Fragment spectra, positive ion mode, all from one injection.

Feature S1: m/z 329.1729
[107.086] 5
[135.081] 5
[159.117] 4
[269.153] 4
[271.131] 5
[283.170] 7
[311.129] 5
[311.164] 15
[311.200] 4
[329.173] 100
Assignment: Neutral losses: H2O to 311.164, C2H4O2 to 269.153. Small ions: 107.086 C8H11+. Retention 7.9 min.

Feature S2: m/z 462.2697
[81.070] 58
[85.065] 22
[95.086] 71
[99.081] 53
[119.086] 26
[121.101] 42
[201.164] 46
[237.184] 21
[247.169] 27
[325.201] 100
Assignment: C22H40NO9+; most likely C22H36O9 as [M+NH4]+. No structure assigned. (p = 0.96). Retention 8.0 min.
Annotated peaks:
- 81.070 = C6H9+
- 85.065 = C5H9O+
- 95.086 = C7H11+
- 99.081 = C6H11O+
- 119.086 = C9H11+
- 201.164 = C15H21+
- 247.169 = C16H23O2+

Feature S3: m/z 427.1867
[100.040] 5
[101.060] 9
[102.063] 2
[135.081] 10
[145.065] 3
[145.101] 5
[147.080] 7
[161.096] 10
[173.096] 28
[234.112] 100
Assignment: Tentatively CC(C)(c1ccc(OCC2CNC(=O)O2)cc1)c1ccc(OCC2CNC(=O)O2)cc1 (C23H26N2O6, [M+H]+). (p = 0.55). Retention 8.0 min.
Candidates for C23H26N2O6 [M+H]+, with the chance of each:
- CC(C)(c1ccc(OCC2CNC(=O)O2)cc1)c1ccc(OCC2CNC(=O)O2)cc1: 55%
- none of these: 45%
Annotated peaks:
- 100.040 = C4H6NO2+
- 101.060 = C5H9O2+
- 147.080 = C10H11O+
- 161.096 = C11H13O+
- 173.096 = C12H13O+
- 234.112 = C13H16NO3+ (loss of C10H11NO3)

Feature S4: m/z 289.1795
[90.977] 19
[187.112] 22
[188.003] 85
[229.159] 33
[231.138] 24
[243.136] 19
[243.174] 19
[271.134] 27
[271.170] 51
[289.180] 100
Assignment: Ion formula C18H25O3+; adduct and structure open. (p = 0.99). Retention 8.1 min.
Annotated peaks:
- 187.112 = C13H15O+ (loss of C5H10O2)
- 229.159 = C16H21O+ (loss of C2H4O2)
- 231.138 = C15H19O2+ (loss of C3H6O)
- 243.174 = C17H23O+ (loss of CH2O2)
- 271.170 = C18H23O2+ (loss of H2O)
- 289.180 = C18H25O3+ precursor

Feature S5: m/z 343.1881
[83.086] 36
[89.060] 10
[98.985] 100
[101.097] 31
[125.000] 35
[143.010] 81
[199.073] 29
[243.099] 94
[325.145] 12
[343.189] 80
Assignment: Tentatively bis(2-butoxyethyl) 2-hydroxyethyl phosphate, CCCCOCCOP(=O)(OCCO)OCCOCCCC (C14H31O7P, [M+H]+). Likely class: Organic phosphoric acids and derivatives. (p = 0.61). Retention 8.1 min.
Candidates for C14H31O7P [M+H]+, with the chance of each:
- bis(2-butoxyethyl) 2-hydroxyethyl phosphate, CCCCOCCOP(=O)(OCCO)OCCOCCCC: 61%
- CCCCOCCOCCOP(=O)(O)OCCOCCCC (in silico): 5%
- none of these: 34%
Annotated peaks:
- 83.086 = C6H11+
- 89.060 = C4H9O2+
- 98.985 = H4O4P+
- 101.097 = C6H13O+
- 125.000 = C2H6O4P+
- 143.010 = C2H8O5P+
- 199.073 = C6H16O5P+ (loss of C8H16O2)
- 243.099 = C8H20O6P+ (loss of C6H12O)
- 343.189 = C14H32O7P+ precursor

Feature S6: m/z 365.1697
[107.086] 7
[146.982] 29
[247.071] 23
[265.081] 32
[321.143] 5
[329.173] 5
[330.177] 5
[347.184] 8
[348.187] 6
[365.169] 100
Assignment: Tentatively bis(2-butoxyethyl) 2-hydroxyethyl phosphate, CCCCOCCOP(=O)(OCCO)OCCOCCCC (C14H31O7P, [M+Na]+). Likely class: Organic phosphoric acids and derivatives. (p = 0.68). Retention 8.1 min.
Candidates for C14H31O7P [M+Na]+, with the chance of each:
- bis(2-butoxyethyl) 2-hydroxyethyl phosphate, CCCCOCCOP(=O)(OCCO)OCCOCCCC: 68%
- none of these: 32%
Annotated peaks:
- 107.086 = C8H11+
- 146.982 = C2H5NaO4P+
- 247.071 = C8H17NaO5P+ (loss of C6H14O2)
- 265.081 = C8H19NaO6P+ (loss of C6H12O)
- 329.173 = C13H30O7P+ (loss of CHNa)
- 365.169 = C14H31NaO7P+ precursor

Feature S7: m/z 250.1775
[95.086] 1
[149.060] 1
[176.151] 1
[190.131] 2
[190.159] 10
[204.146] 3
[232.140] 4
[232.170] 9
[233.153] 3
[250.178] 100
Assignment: Ion formula C13H25NNaO2+; adduct and structure open. Another ion of the same compound would help confirm this. Retention 8.1 min.

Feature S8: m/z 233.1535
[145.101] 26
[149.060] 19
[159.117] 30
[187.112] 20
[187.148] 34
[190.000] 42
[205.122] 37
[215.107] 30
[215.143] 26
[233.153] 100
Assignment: Ion formula C15H21O2+; adduct and structure open. (p = 1.00). Retention 8.2 min.
Annotated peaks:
- 149.060 = C9H9O2+ (loss of C6H12)
- 187.112 = C13H15O+ (loss of C2H6O)
- 187.148 = C14H19+ (loss of CH2O2)
- 205.122 = C13H17O2+ (loss of C2H4)
- 215.143 = C15H19O+ (loss of H2O)
- 233.153 = C15H21O2+ precursor

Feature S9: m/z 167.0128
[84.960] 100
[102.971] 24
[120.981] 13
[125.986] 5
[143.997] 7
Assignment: Reads as inorganic or metal-containing ion. (p = 0.80). Retention 8.2 min.

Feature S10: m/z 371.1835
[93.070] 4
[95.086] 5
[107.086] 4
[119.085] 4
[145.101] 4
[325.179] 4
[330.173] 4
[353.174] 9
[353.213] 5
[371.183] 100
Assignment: C20H28NaO5+; most likely C20H28O5 as [M+Na]+. No structure assigned. A better scan would help confirm this. (p = 0.89). Retention 8.3 min.
Annotated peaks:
- 93.070 = C7H9+
- 95.086 = C7H11+
- 107.086 = C8H11+
- 119.085 = C9H11+
- 325.179 = C19H26NaO3+ (loss of CH2O2)
- 353.174 = C20H26NaO4+ (loss of H2O)
- 371.183 = C20H28NaO5+ precursor

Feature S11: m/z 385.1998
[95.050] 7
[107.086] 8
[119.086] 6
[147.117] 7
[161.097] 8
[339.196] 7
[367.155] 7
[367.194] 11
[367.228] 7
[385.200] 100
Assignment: Ion formula probably C23H29O5+. Another ion of the same compound would help confirm this. (p = 0.71). Retention 8.3 min.
Annotated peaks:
- 95.050 = C6H7O+
- 107.086 = C8H11+
- 119.086 = C9H11+
- 147.117 = C11H15+
- 161.097 = C11H13O+
- 339.196 = C22H27O3+ (loss of CH2O2)
- 385.200 = C23H29O5+ precursor

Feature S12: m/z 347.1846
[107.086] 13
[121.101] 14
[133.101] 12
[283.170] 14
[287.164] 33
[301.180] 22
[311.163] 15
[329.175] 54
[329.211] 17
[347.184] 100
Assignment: Neutral losses: H2O to 329.175, 2 H2O to 311.163, CH2O2 to 301.180, C2H4O2 to 287.164. Small ions: 107.086 C8H11+. Retention 8.3 min.

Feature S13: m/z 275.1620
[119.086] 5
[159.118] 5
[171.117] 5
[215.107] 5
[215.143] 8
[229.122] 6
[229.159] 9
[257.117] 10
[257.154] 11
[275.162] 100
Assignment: C15H24NaO3+; most likely C15H24O3 as [M+Na]+. No structure assigned. Another ion of the same compound would help confirm this. (p = 0.88). Retention 8.3 min.
Annotated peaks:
- 119.086 = C9H11+ (loss of C6H13NaO3)
- 171.117 = C13H15+ (loss of C2H9NaO3)
- 215.143 = C15H19O+ (loss of H5NaO2)
- 275.162 = C15H24NaO3+ precursor

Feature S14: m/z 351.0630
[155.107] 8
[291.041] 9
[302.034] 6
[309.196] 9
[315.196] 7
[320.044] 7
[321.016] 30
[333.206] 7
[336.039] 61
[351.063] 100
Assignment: [M+H]+ of C17H15ClO6; probably griseophenone, COC1=CC(=O)C=C(C)C12Oc1c(Cl)c(OC)cc(OC)c1C2=O or a near isomer. (p = 0.70). Retention 8.4 min.
Candidates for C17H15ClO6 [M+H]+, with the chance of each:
- griseophenone, COC1=CC(=O)C=C(C)C12Oc1c(Cl)c(OC)cc(OC)c1C2=O: 12%
- none of these: 88%
Annotated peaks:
- 321.016 = C15H10ClO6+ (loss of C2H6)
- 336.039 = C16H13ClO6+•
- 351.063 = C17H16ClO6+ precursor

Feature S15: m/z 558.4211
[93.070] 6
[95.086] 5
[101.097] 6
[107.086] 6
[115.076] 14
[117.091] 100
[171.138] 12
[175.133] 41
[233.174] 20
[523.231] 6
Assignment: Tentatively PPG (9), CC(O)COC(C)COC(C)COC(C)COC(C)COC(C)COC(C)COC(C)COC(C)CO (C27H56O10, [M+NH4]+). Likely class: Organooxygen compounds. (p = 0.65). Retention 8.4 min.
Candidates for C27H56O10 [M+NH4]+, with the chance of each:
- PPG (9), CC(O)COC(C)COC(C)COC(C)COC(C)COC(C)COC(C)COC(C)COC(C)CO: 65%
- none of these: 35%
Annotated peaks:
- 93.070 = C7H9+
- 95.086 = C7H11+
- 101.097 = C6H13O+
- 107.086 = C8H11+
- 115.076 = C6H11O2+
- 117.091 = C6H13O2+
- 171.138 = C10H19O2+
- 175.133 = C9H19O3+

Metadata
Source given for the study: environmental samples
MS platform: Q Exactive
Preparation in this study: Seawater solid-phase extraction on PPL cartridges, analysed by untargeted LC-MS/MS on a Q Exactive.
Extract: PPL solid-phase extraction
Material: coastal sea water DOM
Dataset: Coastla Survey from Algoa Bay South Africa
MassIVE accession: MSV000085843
